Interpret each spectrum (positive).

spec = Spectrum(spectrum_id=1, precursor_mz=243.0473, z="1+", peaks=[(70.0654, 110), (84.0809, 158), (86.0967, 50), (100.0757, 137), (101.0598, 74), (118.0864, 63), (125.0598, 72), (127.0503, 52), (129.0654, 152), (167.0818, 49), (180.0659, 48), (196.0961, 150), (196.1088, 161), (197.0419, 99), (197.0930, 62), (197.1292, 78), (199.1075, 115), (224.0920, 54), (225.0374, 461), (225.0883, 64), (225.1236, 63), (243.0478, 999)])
Neutral losses: H2O to 225.0374, CH2O2 to 197.0419. Fragments with one fitting formula: 127.0503 C5H7N2O2+, 101.0598 C5H9O2+. Elutes at 22 s.

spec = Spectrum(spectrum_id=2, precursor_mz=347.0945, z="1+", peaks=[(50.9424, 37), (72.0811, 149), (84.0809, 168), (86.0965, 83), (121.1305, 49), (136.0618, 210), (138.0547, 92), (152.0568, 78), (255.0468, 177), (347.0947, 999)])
Candidate ion formulas, none certain: C10H15N6O8+ (score 0.21, explains 86%). Fragments with one fitting formula: 138.0547 C7H8NO2+, 136.0618 C5H6N5+, 86.0965 C5H12N+, 84.0809 C5H10N+, 72.0811 C4H10N+. Possible markers: 136.0618 (protonated adenine), 86.0965 (leucine or isoleucine immonium), 84.0809 (lysine or pipecolate immonium). Elutes at 23 s.

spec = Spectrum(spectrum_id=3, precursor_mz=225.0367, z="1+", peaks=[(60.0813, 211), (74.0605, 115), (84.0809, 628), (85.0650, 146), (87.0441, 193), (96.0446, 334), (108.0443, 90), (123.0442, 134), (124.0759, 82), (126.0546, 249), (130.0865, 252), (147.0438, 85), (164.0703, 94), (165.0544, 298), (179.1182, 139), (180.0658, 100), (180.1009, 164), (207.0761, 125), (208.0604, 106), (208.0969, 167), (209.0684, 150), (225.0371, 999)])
Fragments with one fitting formula: 123.0442 C7H7O2+, 87.0441 C4H7O2+, 85.0650 C5H9O+. Elutes at 24 s.

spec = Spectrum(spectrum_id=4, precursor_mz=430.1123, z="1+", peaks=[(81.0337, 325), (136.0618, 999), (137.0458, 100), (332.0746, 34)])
Tentative composition C15H21N5O8P+. Elutes at 25 s.
Assigned peaks: 81.0337 = C5H5O+; 136.0618 = C5H6N5+; 137.0458 = C5H5N4O+
Structure candidates for C15H20N5O8P [M+H]+, most likely first: CC(=O)CCC(=O)Nc1ncnc2c1ncn2C1CC(O)C(COP(=O)(O)O)O1 (in silico) 14%; not listed 86%

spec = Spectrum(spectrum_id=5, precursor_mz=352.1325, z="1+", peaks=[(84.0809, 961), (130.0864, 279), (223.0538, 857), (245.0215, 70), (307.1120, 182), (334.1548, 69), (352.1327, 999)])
Tentative composition C16H22N3O4S+. Elutes at 26 s.
Assigned peaks: 84.0809 = C5H10N+; 130.0864 = C6H12NO2+; 223.0538 = C10H11N2O2S+; 307.1120 = C15H19N2O3S+ loss of CH3NO; 352.1327 = precursor

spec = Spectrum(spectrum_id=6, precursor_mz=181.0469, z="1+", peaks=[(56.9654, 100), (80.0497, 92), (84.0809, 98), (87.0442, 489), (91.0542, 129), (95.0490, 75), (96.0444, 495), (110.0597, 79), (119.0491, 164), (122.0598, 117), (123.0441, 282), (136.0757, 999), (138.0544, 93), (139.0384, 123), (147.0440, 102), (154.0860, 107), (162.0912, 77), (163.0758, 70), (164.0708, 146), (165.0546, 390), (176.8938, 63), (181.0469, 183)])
Tentative composition C7H10NaO4+. This ion alone may not settle the call. Elutes at 26 s.

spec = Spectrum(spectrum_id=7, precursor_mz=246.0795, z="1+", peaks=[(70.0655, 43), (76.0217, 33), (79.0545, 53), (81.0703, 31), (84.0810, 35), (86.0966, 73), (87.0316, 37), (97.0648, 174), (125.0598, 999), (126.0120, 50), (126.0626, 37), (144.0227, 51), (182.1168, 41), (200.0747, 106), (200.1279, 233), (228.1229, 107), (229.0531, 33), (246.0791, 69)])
C10H16NO4S+; most likely C10H15NO4S as [M+H]+. No structure assigned. Elutes at 29 s.
Assigned peaks: 70.0655 = C4H8N+; 79.0545 = C6H7+; 86.0966 = C5H12N+; 97.0648 = C6H9O+; 125.0598 = C7H9O2+; 182.1168 = C10H16NO2+ loss of O2S; 200.0747 = C9H14NO2S+ loss of CH2O2; 246.0791 = precursor

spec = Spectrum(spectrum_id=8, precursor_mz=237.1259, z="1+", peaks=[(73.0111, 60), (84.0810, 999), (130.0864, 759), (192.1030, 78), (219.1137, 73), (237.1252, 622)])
Candidate ion formulas, none certain: C9H21N2O3S+ (score 0.42, explains 79%). Fragments with one fitting formula: 130.0864 C6H12NO2+, 84.0810 C5H10N+. Possible markers: 84.0810 (lysine or pipecolate immonium). Elutes at 29 s.

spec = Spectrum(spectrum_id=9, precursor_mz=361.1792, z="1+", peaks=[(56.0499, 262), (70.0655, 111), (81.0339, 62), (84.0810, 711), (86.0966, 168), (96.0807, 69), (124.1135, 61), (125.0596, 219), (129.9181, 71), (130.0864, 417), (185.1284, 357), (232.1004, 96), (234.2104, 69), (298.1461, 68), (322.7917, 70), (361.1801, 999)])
Candidate ion formulas, none certain: C16H29N2O5S+ (score 0.75, explains 78%). If right, neutral C16H28N2O5S, [M+H]+. Under C16H29N2O5S+: fragments: 232.1004 C10H18NO3S+, 185.1284 C9H17N2O2+, 130.0864 C6H12NO2+, 125.0596 C7H9O2+, 96.0807 C6H10N+, 86.0966 C5H12N+, 84.0810 C5H10N+, 81.0339 C5H5O+, 70.0655 C4H8N+, 56.0499 C3H6N+. Elutes at 30 s.

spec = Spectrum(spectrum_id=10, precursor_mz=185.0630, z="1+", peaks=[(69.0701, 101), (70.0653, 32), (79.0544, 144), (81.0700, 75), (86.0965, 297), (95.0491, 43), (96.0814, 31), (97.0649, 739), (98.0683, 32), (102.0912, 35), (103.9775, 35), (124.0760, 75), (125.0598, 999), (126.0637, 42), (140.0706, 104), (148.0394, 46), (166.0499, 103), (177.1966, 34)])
Fragments with one fitting formula: 125.0598 C7H9O2+, 124.0760 C7H10NO+, 97.0649 C6H9O+, 81.0700 C6H9+, 79.0544 C6H7+, 69.0701 C5H9+. Elutes at 33 s.

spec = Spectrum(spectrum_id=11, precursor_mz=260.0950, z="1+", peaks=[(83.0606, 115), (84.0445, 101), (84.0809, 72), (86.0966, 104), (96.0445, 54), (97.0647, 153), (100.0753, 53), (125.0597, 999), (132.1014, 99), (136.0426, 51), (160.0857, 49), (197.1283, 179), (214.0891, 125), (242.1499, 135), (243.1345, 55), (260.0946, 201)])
Tentative composition C11H18NO4S+. Elutes at 33 s.
Assigned peaks: 84.0445 = C4H6NO+; 84.0809 = C5H10N+; 86.0966 = C5H12N+; 96.0445 = C5H6NO+; 97.0647 = C6H9O+; 100.0753 = C5H10NO+; 125.0597 = C7H9O2+; 132.1014 = C6H14NO2+; 136.0426 = C4H10NO2S+; 214.0891 = C10H16NO2S+ loss of CH2O2; 260.0946 = precursor

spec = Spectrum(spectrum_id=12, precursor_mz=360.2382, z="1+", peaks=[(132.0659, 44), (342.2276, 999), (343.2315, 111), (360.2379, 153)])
Tentative composition C18H34NO6+. Elutes at 197 s.
Assigned peaks: 132.0659 = C5H10NO3+; 342.2276 = C18H32NO5+ loss of H2O; 360.2379 = precursor

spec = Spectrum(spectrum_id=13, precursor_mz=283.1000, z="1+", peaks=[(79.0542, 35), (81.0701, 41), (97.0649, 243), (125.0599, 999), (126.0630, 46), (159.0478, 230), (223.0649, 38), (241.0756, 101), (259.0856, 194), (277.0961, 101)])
Tentative composition C14H19O4S+. Elutes at 222 s.
Assigned peaks: 81.0701 = C6H9+; 97.0649 = C6H9O+; 125.0599 = C7H9O2+; 159.0478 = C7H11O2S+

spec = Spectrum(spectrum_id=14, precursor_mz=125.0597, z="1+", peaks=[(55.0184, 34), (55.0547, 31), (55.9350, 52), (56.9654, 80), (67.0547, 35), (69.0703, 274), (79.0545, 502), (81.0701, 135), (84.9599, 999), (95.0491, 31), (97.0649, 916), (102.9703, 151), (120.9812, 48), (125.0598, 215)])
Ion formula C7H9O2+; adduct and structure open. Elutes at 222 s.
Assigned peaks: 69.0703 = C5H9+ loss of C2O2; 79.0545 = C6H7+ loss of CH2O2; 81.0701 = C6H9+ loss of CO2; 97.0649 = C6H9O+ loss of CO; 125.0598 = precursor

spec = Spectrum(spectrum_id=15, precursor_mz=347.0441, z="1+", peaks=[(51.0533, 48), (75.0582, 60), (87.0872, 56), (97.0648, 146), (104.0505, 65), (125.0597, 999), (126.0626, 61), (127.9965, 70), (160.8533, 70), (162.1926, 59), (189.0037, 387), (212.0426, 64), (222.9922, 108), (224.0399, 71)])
Fragments with one fitting formula: 125.0597 C7H9O2+, 97.0648 C6H9O+. Elutes at 287 s.

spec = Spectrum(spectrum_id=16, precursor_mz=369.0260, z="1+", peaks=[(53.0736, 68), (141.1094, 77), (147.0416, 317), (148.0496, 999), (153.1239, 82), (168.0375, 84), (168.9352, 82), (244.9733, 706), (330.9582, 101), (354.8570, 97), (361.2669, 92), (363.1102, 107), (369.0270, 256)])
Candidate ion formulas, none certain: C14H10N4NaO5S+ (score 0.10, explains 53%). Elutes at 287 s.

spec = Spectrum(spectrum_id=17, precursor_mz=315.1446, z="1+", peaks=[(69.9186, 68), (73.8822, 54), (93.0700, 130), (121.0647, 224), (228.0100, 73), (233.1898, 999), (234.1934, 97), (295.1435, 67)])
Fragments with one fitting formula: 121.0647 C8H9O+, 93.0700 C7H9+. Elutes at 309 s.

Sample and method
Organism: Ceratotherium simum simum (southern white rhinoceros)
Instrument: Q Exactive
Sample metadata: sex: female; material: feces; latitude and longitude as deposited: 32.88 N, 117.23 W; setting: zoo; method: C18 reverse phase, positive ESI, Q Exactive; health: healthy; extract: methanol-water (1:1)
Data set: SD Zoo - Rhino fecal samples 2019
